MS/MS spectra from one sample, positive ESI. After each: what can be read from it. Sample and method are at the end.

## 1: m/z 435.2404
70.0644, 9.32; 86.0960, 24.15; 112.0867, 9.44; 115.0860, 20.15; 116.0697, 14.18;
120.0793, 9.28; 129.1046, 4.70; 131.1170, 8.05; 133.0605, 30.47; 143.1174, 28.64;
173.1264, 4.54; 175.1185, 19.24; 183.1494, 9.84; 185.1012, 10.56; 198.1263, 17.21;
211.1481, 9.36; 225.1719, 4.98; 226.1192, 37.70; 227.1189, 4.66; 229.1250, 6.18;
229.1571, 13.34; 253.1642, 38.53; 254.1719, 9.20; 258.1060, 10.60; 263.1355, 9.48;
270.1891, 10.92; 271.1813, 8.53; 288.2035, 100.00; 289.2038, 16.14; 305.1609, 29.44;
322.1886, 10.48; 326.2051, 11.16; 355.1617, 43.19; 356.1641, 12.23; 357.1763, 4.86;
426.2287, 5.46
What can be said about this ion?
Low-mass fragments fit 115.0860 C5H11N2O+, 112.0867 C5H10N3+, 86.0960 C5H12N+, 70.0644 C4H8N+. Possible markers: 86.0960 (leucine or isoleucine immonium). No formula scored well. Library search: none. RT = 3.8 min

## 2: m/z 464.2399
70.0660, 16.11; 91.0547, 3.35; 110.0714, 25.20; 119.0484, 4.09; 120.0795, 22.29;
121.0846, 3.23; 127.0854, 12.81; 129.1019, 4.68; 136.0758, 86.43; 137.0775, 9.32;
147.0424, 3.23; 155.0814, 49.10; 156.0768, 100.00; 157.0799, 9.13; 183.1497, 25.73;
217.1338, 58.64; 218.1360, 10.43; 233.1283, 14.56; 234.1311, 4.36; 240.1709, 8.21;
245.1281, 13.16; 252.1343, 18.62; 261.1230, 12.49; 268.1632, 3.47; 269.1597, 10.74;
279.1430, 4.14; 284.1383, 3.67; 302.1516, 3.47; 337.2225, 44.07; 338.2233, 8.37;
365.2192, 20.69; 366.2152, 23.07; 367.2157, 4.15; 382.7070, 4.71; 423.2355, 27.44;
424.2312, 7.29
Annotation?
Low-mass fragments fit 156.0768 C6H10N3O2+, 155.0814 C7H11N2O2+, 136.0758 C8H10NO+. Possible markers: 136.0758 (tyrosine immonium). No formula scored well. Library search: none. RT = 3.9 min

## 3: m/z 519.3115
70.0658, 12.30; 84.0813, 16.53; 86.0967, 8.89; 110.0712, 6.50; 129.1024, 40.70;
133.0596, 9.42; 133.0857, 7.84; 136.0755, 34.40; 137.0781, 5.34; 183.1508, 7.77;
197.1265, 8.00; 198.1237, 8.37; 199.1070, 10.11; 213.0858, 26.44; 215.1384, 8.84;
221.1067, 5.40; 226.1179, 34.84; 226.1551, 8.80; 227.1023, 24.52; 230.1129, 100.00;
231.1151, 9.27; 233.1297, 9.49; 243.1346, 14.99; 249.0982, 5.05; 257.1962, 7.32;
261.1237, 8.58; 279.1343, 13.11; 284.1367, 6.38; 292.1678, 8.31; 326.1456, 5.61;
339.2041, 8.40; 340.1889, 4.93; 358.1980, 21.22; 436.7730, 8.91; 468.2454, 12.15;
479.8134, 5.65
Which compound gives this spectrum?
Low-mass fragments fit 136.0755 C8H10NO+, 129.1024 C6H13N2O+, 110.0712 C5H8N3+, 86.0967 C5H12N+, 84.0813 C5H10N+, 70.0658 C4H8N+. Possible markers: 136.0755 (tyrosine immonium), 84.0813 (lysine or pipecolate immonium). No formula scored well. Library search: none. RT = 3.7 min

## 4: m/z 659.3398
70.0657, 3.45; 171.1127, 4.04 C8H15N2O2+; 217.1335, 21.28 C13H17N2O+; 218.1369, 3.52; 245.1136, 100.00;
246.1172, 12.99; 268.1653, 10.65 C13H22N3O3+; 387.2391, 4.24; 392.1815, 7.41 C19H26N3O6+; 415.2339, 4.31;
489.2343, 20.35 C24H33N4O7+ (loss of C8H14N2O2); 490.2369, 5.65; 659.3389, 3.78 C32H47N6O9+ precursor
Identity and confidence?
Likely CC(NC(=O)C(N)C(C)C)C(=O)N1CCCC1C(=O)NC(Cc1ccccc1)C(=O)N1CCCC1C(=O)NC(CCC(=O)O)C(=O)O or a close isomer (C32H46N6O9, [M+H]+). Class: Carboxylic acids and derivatives. RT = 3.7 min.
Possible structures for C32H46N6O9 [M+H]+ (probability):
CC(NC(=O)C(N)C(C)C)C(=O)N1CCCC1C(=O)NC(Cc1ccccc1)C(=O)N1CCCC1C(=O)NC(CCC(=O)O)C(=O)O: 0.80
something else: 0.20

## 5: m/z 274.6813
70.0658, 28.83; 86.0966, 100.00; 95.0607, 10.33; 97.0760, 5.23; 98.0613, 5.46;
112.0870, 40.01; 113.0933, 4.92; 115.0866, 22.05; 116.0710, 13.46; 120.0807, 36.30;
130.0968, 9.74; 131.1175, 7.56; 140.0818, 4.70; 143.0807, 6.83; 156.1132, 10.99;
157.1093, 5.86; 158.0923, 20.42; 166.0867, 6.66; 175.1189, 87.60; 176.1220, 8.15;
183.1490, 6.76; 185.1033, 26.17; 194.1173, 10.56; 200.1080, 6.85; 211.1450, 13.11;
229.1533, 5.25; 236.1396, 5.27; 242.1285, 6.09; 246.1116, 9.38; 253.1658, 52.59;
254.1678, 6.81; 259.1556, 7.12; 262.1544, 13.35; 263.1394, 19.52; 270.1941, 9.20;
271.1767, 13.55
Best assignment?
Low-mass fragments fit 70.0658 C4H8N+. Possible markers: 70.0658 (proline immonium). No formula scored well. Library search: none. RT = 3.8 min

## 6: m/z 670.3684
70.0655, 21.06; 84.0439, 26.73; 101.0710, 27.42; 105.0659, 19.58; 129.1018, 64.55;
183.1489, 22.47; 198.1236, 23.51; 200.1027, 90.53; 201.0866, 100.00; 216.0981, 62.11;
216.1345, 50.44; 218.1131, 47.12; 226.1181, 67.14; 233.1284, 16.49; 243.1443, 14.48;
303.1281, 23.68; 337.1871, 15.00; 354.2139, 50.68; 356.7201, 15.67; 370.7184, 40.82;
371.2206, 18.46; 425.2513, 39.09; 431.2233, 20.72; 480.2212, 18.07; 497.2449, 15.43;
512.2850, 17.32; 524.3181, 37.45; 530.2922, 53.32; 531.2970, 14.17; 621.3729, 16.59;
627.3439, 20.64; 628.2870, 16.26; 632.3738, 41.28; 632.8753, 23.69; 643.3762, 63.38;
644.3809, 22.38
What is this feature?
Best ion formula, uncertain: C30H50N7O10+. The selected precursor is its M+2 isotope peak. RT = 3.8 min

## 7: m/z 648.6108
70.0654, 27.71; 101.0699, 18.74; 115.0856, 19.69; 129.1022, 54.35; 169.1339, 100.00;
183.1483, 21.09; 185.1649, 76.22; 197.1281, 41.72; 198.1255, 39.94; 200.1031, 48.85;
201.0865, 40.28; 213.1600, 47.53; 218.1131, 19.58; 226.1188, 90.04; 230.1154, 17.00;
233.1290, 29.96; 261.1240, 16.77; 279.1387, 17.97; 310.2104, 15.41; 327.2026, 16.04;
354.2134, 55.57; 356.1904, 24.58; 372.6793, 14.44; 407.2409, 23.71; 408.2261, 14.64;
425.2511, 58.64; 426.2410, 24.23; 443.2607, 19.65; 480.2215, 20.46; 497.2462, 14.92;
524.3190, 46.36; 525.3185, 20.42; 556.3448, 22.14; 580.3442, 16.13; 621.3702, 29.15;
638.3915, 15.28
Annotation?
Low-mass fragments fit 169.1339 C9H17N2O+, 129.1022 C6H13N2O+, 70.0654 C4H8N+. Possible markers: 70.0654 (proline immonium). No formula scored well. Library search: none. RT = 3.9 min

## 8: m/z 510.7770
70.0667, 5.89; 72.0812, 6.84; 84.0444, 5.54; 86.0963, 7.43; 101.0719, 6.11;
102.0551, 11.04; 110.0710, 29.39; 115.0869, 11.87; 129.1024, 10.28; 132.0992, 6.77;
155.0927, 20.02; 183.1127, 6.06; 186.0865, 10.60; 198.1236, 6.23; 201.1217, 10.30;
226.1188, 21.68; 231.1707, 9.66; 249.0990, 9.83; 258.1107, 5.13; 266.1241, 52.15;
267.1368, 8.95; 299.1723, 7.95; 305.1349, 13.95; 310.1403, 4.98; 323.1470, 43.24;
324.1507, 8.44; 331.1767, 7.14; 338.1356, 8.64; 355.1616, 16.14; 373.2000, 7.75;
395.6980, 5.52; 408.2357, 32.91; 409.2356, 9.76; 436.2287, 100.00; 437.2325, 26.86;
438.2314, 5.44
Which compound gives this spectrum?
Low-mass fragments fit 155.0927 C6H11N4O+, 129.1024 C6H13N2O+, 115.0869 C5H11N2O+, 110.0710 C5H8N3+, 102.0551 C4H8NO2+, 86.0963 C5H12N+, 84.0444 C4H6NO+, 72.0812 C4H10N+. Possible markers: 110.0710 (histidine immonium). No formula scored well. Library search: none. RT = 3.8 min

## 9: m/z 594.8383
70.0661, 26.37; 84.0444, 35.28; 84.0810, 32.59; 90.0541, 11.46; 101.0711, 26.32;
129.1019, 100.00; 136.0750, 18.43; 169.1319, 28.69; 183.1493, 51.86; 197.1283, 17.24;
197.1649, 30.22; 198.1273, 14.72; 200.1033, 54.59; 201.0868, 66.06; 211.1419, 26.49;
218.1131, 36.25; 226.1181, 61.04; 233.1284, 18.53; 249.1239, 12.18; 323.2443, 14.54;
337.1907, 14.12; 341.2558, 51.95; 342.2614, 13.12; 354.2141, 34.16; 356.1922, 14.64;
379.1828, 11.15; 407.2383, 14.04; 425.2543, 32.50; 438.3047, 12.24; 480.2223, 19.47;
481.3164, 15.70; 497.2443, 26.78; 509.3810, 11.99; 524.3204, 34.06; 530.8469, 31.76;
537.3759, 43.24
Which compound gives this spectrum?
Low-mass fragments fit 101.0711 C4H9N2O+, 84.0810 C5H10N+, 84.0444 C4H6NO+. Possible markers: 84.0810 (lysine or pipecolate immonium), 84.0444 (glutamate or glutamine fragment). No formula scored well. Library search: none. RT = 3.8 min

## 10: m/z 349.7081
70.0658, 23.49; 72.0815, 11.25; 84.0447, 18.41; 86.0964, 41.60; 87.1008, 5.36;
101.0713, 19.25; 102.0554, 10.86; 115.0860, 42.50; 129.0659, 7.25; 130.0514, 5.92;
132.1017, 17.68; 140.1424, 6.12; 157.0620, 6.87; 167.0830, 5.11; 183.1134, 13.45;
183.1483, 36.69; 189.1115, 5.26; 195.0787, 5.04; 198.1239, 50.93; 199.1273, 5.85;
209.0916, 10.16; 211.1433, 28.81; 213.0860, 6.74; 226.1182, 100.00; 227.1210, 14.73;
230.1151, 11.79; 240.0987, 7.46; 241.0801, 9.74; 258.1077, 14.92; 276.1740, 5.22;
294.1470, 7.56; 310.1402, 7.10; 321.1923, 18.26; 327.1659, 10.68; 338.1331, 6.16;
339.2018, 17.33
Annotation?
Low-mass fragments fit 132.1017 C6H14NO2+, 129.0659 C5H9N2O2+, 115.0860 C5H11N2O+, 102.0554 C4H8NO2+, 101.0713 C4H9N2O+, 86.0964 C5H12N+, 84.0447 C4H6NO+, 72.0815 C4H10N+, 70.0658 C4H8N+. Possible markers: 86.0964 (leucine or isoleucine immonium), 84.0447 (glutamate or glutamine fragment), 70.0658 (proline immonium). No formula scored well. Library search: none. RT = 3.9 min

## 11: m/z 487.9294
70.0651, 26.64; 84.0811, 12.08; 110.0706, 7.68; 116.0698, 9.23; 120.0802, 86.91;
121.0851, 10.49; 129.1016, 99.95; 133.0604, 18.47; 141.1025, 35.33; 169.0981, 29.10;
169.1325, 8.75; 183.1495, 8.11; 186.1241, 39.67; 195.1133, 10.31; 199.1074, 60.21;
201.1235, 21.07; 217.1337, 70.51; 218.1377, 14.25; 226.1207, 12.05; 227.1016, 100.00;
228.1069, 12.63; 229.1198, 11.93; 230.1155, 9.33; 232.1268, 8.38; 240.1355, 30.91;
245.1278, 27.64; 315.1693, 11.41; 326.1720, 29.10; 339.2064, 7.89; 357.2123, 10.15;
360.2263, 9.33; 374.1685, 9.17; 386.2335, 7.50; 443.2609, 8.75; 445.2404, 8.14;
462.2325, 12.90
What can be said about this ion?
Low-mass fragments fit 141.1025 C7H13N2O+, 120.0802 C8H10N+, 116.0698 C5H10NO2+, 110.0706 C5H8N3+, 84.0811 C5H10N+, 70.0651 C4H8N+. Possible markers: 120.0802 (phenylalanine immonium), 70.0651 (proline immonium). No formula scored well. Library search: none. RT = 3.9 min

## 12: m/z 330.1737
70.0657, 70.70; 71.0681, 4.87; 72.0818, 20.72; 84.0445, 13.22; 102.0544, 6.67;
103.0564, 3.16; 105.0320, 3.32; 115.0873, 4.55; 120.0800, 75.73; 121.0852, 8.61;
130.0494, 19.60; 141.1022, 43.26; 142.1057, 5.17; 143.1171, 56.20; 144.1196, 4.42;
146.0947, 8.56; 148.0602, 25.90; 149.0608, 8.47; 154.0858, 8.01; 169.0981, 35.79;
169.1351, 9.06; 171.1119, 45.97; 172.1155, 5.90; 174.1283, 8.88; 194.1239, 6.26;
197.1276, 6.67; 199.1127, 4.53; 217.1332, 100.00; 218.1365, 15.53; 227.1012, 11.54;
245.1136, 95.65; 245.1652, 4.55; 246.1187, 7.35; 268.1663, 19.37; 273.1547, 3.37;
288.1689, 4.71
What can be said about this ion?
Low-mass fragments fit 174.1283 C12H16N+, 141.1022 C7H13N2O+, 130.0494 C5H8NO3+, 120.0800 C8H10N+, 102.0544 C4H8NO2+, 84.0445 C4H6NO+, 70.0657 C4H8N+. Possible markers: 120.0800 (phenylalanine immonium), 70.0657 (proline immonium). No formula scored well. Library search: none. RT = 3.7 min

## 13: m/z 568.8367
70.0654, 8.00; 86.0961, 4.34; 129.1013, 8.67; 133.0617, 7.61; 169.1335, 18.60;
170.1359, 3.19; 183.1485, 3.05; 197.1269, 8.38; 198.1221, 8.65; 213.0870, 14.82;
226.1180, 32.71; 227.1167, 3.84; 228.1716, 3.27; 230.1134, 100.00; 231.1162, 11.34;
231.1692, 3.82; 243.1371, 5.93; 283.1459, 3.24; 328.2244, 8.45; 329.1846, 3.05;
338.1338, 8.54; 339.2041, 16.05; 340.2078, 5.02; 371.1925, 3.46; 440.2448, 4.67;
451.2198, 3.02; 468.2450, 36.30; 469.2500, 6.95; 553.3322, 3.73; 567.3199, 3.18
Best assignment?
Low-mass fragments fit 169.1335 C9H17N2O+, 70.0654 C4H8N+. No formula scored well. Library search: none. RT = 3.9 min

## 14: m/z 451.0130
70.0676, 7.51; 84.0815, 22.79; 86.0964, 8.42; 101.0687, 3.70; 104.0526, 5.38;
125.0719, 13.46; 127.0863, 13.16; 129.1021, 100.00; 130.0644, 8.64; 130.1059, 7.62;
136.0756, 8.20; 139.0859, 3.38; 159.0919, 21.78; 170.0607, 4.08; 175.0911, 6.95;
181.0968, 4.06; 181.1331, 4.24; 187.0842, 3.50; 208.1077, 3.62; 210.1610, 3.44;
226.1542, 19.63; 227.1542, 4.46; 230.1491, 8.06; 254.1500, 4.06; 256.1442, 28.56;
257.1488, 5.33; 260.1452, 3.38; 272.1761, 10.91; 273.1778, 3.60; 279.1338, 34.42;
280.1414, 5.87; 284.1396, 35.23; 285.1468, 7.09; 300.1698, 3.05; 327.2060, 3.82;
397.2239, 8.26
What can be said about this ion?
Low-mass fragments fit 159.0919 C10H11N2+, 136.0756 C8H10NO+, 130.0644 C9H8N+, 129.1021 C6H13N2O+, 86.0964 C5H12N+, 84.0815 C5H10N+. Possible markers: 159.0919 (tryptophan immonium), 84.0815 (lysine or pipecolate immonium). No formula scored well. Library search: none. RT = 3.9 min

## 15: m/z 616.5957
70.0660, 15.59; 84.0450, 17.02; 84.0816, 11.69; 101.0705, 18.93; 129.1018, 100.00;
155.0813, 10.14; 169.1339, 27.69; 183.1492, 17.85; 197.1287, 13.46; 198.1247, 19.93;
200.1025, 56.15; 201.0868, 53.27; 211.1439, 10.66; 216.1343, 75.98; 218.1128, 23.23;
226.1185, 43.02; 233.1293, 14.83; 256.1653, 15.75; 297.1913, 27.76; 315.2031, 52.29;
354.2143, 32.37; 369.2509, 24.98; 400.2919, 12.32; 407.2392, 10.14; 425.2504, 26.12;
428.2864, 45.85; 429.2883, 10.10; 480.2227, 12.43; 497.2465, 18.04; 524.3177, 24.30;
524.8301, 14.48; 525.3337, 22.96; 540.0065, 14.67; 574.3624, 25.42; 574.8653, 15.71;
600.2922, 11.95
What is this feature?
Low-mass fragments fit 169.1339 C9H17N2O+, 101.0705 C4H9N2O+, 84.0450 C4H6NO+. Possible markers: 84.0450 (glutamate or glutamine fragment). No formula scored well. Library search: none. RT = 3.8 min

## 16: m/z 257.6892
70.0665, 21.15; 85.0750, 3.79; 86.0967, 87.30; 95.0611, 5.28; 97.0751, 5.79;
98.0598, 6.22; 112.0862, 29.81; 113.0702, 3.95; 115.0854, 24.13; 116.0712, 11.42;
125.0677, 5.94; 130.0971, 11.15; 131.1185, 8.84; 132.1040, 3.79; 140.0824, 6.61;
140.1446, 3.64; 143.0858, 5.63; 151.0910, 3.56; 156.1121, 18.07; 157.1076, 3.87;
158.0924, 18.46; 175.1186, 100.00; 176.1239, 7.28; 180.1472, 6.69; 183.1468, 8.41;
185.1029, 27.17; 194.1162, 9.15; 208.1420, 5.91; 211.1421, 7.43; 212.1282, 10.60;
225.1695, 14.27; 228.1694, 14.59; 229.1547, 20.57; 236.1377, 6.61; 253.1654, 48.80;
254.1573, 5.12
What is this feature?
No formula scored well. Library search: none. RT = 3.7 min

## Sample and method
Source given for the study: food metagenome
Instrument: maXis
Preparation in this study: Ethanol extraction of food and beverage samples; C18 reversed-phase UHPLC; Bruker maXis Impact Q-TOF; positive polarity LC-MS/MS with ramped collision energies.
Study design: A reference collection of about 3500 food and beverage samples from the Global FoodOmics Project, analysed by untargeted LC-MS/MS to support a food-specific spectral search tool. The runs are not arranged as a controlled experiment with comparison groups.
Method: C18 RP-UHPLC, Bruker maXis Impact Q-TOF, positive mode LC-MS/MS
Extract: ethanol
Material: food and beverage
Study: Global Foodomics dataset 3500
Keywords: food
Repository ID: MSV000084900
